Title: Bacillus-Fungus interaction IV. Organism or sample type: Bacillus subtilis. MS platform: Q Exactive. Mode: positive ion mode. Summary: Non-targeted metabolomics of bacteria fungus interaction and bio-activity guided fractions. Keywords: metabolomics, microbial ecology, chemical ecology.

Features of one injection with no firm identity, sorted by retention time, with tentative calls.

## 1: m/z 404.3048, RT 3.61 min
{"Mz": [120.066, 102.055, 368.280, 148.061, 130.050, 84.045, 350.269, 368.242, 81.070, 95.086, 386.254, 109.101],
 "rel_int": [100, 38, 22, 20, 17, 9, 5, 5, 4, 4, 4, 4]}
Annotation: Fragments with one fitting formula: 130.050 C5H8NO3+, 120.066 C4H10NO3+, 102.055 C4H8NO2+, 84.045 C4H6NO+.

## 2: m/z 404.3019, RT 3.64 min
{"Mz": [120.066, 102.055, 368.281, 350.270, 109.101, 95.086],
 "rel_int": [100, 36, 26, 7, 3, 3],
 "ann": ["C4H10NO3+", "C4H8NO2+", "C21H38NO4+", "C21H36NO3+", "", ""]}
Annotation: Likely formula C21H41NO6 ([M+H]+, ion C21H42NO6+). Estimated probability 0.87.

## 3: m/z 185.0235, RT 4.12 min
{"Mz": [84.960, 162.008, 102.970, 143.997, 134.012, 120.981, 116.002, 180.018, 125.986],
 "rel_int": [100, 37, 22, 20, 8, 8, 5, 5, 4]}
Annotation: Probably not a sample metabolite as such: calcium adduct ion, CaC5H9N2O3+. Estimated probability 0.93.

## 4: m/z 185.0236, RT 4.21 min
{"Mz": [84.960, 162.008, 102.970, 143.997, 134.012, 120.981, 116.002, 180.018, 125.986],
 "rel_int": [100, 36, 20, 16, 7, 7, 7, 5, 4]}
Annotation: Probably not a sample metabolite as such: calcium adduct ion, CaC5H9N2O3+. Estimated probability 0.93.

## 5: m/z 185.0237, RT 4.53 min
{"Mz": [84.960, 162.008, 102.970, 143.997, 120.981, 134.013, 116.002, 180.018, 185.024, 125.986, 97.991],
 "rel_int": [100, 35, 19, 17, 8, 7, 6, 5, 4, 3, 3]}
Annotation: Probably not a sample metabolite as such: calcium adduct ion, CaC5H9N2O3+. Estimated probability 0.93.

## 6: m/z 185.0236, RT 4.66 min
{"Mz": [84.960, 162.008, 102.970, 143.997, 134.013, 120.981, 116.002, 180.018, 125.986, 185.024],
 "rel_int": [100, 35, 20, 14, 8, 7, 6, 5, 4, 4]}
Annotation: Probably not a sample metabolite as such: calcium adduct ion, CaC5H9N2O3+. Estimated probability 0.93.

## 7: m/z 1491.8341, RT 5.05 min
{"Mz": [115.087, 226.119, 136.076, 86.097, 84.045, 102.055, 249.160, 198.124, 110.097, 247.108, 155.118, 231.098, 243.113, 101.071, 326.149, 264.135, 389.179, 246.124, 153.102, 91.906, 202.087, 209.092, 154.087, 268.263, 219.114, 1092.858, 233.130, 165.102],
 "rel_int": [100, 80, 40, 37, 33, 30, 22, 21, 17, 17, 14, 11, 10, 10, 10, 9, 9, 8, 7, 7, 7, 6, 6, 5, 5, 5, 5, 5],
 "ann": ["C5H11N2O+", "C10H16N3O3+", "C8H10NO+", "C5H12N+", "C4H6NO+", "C4H8NO2+", "C14H21N2O2+", "C9H16N3O2+", "C7H12N+", "C13H15N2O3+", "C8H15N2O+", "C9H15N2O5+", "C14H15N2O2+", "C4H9N2O+", "C18H20N3O3+", "C13H18N3O3+", "", "C13H16N3O2+", "C8H13N2O+", "", "C12H12NO2+", "C10H13N2O3+", "C8H12NO2+", "C17H34NO+", "C12H15N2O2+", "", "", "C9H13N2O+"]}
Annotation: Likely formula C74H114N12O20 ([M+H]+, ion C74H115N12O20+). Estimated probability 0.93.
Structure candidates for C74H114N12O20 [M+H]+, most likely first: Plipastatin B 1, CCCCCCCCCCCCCC(O)CC(=O)NC(CCC(=O)O)C(=O)NC(CCCN)C(=O)NC1Cc2ccc(cc2)OC(=O)C(C(C)CC)NC(=O)C(Cc2ccc(O)cc2)NC(=O)C(CCC(N)=O)NC(=O)C2CCCN2C(=O)C(C(C)C)NC(=O)C(CCC(=O)O)NC(=O)C(C(C)O)NC1=O: 30%; SNA-60-367-8, CCCCCCCCCCCCCCC(O)CC(=O)NC(CCC(=O)O)C(=O)NC(CCCN)C(=O)NC1Cc2ccc(cc2)OC(=O)C(C(C)C)NC(=O)C(Cc2ccc(O)cc2)NC(=O)C(CCC(N)=O)NC(=O)C2CCCN2C(=O)C(C(C)C)NC(=O)C(CCC(=O)O)NC(=O)C(C(C)O)NC1=O: 9%; other: 61%

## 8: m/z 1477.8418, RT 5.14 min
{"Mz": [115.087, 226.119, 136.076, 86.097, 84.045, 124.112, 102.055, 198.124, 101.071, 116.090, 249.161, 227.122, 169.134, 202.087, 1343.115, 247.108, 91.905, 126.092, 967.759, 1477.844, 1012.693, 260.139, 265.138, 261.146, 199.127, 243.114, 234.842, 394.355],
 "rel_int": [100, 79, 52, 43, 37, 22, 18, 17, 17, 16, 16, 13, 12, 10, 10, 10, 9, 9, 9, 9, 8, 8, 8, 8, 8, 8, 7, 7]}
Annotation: [M+H]+ of C74H114N12O19; a weak lead is CCC(C)CCCCCCCCCCCCC(=O)NC(CCC(=O)O)C(=O)NC(CCCN)C(=O)NC1Cc2ccc(cc2)OC(=O)C(C(C)CC)NC(=O)C(Cc2ccc(O)cc2)NC(=O)C(CCC(N)=O)NC(=O)C2CCCN2C(=O)C(C)(C)NC(=O)C(CCC(=O)O)NC(=O)C(C(C)O)NC1=O or something close to it. Likely class: Peptidomimetics. The selected precursor is its M+2 isotope peak. Estimated probability 0.51.

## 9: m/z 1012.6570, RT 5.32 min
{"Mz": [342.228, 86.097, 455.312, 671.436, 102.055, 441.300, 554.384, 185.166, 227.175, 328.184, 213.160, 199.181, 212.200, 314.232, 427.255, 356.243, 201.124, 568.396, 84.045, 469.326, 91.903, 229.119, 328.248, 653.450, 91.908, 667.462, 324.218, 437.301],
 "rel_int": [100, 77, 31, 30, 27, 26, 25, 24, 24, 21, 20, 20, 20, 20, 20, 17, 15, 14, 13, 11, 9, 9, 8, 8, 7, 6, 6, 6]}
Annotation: Fragments with one fitting formula: 102.055 C4H8NO2+, 86.097 C5H12N+, 84.045 C4H6NO+. Often a marker: 86.097 (leucine or isoleucine immonium); isomers are possible.

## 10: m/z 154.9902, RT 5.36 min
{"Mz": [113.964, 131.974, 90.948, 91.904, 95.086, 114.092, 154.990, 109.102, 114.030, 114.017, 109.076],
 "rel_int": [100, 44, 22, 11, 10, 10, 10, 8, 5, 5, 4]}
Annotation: Probably not a sample metabolite as such: iron adduct ion, FeC4H7N2O+. Estimated probability 0.92.

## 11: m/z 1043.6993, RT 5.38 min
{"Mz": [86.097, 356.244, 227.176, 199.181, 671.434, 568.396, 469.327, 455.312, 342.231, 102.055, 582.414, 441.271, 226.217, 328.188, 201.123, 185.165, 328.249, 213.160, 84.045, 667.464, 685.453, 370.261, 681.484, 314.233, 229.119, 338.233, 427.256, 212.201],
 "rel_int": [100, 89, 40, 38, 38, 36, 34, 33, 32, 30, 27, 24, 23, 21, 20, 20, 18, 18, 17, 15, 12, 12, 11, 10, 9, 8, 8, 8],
 "ann": ["C5H12N+", "", "C12H23N2O2+", "C11H23N2O+", "", "", "", "", "C21H30N2O2+•", "C4H8NO2+", "", "", "C14H28NO+", "", "C9H17N2O3+", "C10H21N2O+", "", "C11H21N2O2+", "C4H6NO+", "", "", "C21H32N5O+", "C36H65N4O8+", "", "C10H17N2O4+", "", "", "C13H26NO+"]}
Annotation: Likely formula C51H91N7O14 ([M+NH4]+, ion C51H95N8O14+). A better scan would help confirm this. Estimated probability 0.80.
Structure candidates for C51H91N7O14 [M+NH4]+, most likely first: CC(C)CCCCCCCC(O)CC(=O)NC(CCC(=O)O)C(=O)NC(CC(C)C)C(=O)NC(CC(C)C)C(=O)NC(C(=O)NC(CC(=O)O)C(=O)NC(CC(C)C)C(=O)NC(CC(C)C)C(=O)O)C(C)C: 34%; other: 66%

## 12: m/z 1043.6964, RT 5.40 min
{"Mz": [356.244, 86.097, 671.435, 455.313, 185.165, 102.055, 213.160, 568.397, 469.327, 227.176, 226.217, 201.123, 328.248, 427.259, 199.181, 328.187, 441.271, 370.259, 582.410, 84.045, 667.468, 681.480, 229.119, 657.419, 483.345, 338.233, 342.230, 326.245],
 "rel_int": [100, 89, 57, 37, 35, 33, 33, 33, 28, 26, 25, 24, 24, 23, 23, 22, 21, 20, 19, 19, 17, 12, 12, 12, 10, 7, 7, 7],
 "ann": ["", "C5H12N+", "", "", "C10H21N2O+", "C4H8NO2+", "C11H21N2O2+", "", "", "C12H23N2O2+", "C14H28NO+", "C9H17N2O3+", "C18H34NO4+", "", "C11H23N2O+", "", "", "", "", "C4H6NO+", "C37H65NO9+•", "", "C10H17N2O4+", "", "", "", "C19H28N5O+", "C17H32N3O3+"]}
Annotation: Likely formula C51H91N7O14 ([M+NH4]+, ion C51H95N8O14+). A better scan would help confirm this. Estimated probability 0.80.
Structure candidates for C51H91N7O14 [M+NH4]+, most likely first: CC(C)CCCCCCCC(O)CC(=O)NC(CCC(=O)O)C(=O)NC(CC(C)C)C(=O)NC(CC(C)C)C(=O)NC(C(=O)NC(CC(=O)O)C(=O)NC(CC(C)C)C(=O)NC(CC(C)C)C(=O)O)C(C)C: 34%; other: 66%

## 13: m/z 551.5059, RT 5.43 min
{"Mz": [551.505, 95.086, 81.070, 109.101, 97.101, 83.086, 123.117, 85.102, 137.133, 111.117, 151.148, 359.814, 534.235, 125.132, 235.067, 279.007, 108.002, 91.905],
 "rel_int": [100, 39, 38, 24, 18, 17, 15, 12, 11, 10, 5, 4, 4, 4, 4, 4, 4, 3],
 "ann": ["precursor", "C7H11+", "C6H9+", "C8H13+", "C7H13+", "C6H11+", "C9H15+", "C6H13+", "C10H17+", "C8H15+", "C11H19+", "", "", "C9H17+", "", "", "", ""]}
Annotation: Ion formula probably C35H67O4+.

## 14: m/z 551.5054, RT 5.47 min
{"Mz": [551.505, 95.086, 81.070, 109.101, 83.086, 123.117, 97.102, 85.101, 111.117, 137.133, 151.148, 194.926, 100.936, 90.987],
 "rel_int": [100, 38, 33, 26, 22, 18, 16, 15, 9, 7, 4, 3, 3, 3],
 "ann": ["precursor", "C7H11+", "C6H9+", "C8H13+", "C6H11+", "C9H15+", "C7H13+", "C6H13+", "C8H15+", "C10H17+", "C11H19+", "", "", ""]}
Annotation: Ion formula probably C35H67O4+. Likely class: Glycerolipids. Estimated probability 0.70.

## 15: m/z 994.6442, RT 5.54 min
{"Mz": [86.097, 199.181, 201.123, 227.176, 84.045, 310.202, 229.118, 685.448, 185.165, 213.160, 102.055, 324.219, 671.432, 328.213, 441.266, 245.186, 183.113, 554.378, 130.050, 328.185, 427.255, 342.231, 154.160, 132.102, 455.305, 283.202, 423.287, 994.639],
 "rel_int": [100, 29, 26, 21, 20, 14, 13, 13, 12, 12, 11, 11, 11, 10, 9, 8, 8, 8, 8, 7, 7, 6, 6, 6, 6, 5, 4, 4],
 "ann": ["C5H12N+", "C11H23N2O+", "C9H17N2O3+", "C12H23N2O2+", "C4H6NO+", "", "C10H17N2O4+", "", "C10H21N2O+", "C11H21N2O2+", "C4H8NO2+", "C19H26N5+", "C31H63N2O13+", "", "", "C12H25N2O3+", "C9H15N2O2+", "", "C5H8NO3+", "", "", "", "C10H20N+", "C6H14NO2+", "", "C15H27N2O3+", "", "precursor"]}
Annotation: [M+H]+ of C50H87N7O13; a weak lead is CC(C)CCCCCCCC1CC(=O)NC(CCC(=O)O)C(=O)NC(CC(C)C)C(=O)NC(CC(C)C)C(=O)NC(C(C)C)C(=O)NC(CC(=O)O)C(=O)NC(CC(C)C)C(=O)NC(C(C)C)C(=O)O1 or something close to it. Likely class: Peptidomimetics. Estimated probability 0.52.
Structure candidates for C50H87N7O13 [M+H]+, most likely first: CC(C)CCCCCCCC1CC(=O)NC(CCC(=O)O)C(=O)NC(CC(C)C)C(=O)NC(CC(C)C)C(=O)NC(C(C)C)C(=O)NC(CC(=O)O)C(=O)NC(CC(C)C)C(=O)NC(C(C)C)C(=O)O1: 21%; CCC(C)CCCCCCC1CC(=O)NC(CCC(=O)O)C(=O)NC(CC(C)C)C(=O)NC(CC(C)C)C(=O)NC(C(C)C)C(=O)NC(CC(=O)O)C(=O)NC(CC(C)C)C(=O)NC(C(C)C)C(=O)O1: 4%; CC(C)CCCCCCCC1CC(=O)NC(CCC(=O)O)C(=O)NC(C(C)C)C(=O)NC(CC(C)C)C(=O)NC(C(C)C)C(=O)NC(CC(=O)O)C(=O)NC(CC(C)C)C(=O)NC(CC(C)C)C(=O)O1 (in silico): 3%; other: 72%
